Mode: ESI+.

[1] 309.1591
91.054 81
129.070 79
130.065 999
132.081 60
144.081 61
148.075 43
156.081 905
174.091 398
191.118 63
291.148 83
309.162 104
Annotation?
Peaks explained: 291.148 C19H19N2O+, 174.091 C11H12NO+, 156.081 C11H10N+, 130.065 C9H8N+. Likely O=C(Cc1ccccc1)NC(CO)Cc1c[nH]c2ccccc12 (C19H20N2O2, [M+H]+). RT 248 s.
Possible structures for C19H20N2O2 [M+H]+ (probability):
  O=C(Cc1ccccc1)NC(CO)Cc1c[nH]c2ccccc12, p=79%
  not listed, p=21%

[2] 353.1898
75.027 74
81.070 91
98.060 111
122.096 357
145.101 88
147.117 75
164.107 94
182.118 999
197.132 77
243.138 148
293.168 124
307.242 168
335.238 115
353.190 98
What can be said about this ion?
Mass differences fit C2H4O2 to 293.168. Low-mass fragments fit 164.107 C10H14NO+, 122.096 C8H12N+, 98.060 C5H8NO+. Candidate ion formulas, none certain: C18H29N2O3S+, score 0.27. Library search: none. RT 250 s.

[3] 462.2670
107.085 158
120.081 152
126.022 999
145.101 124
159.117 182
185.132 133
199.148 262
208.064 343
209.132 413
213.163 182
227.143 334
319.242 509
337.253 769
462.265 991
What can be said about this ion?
Assigned ions: 337.253 C24H33O+, 126.022 C2H8NO3S+. Ion formula probably C26H40NO4S+. RT 251 s.

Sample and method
Source given for the study: environmental samples
MS platform: Q Exactive
Method: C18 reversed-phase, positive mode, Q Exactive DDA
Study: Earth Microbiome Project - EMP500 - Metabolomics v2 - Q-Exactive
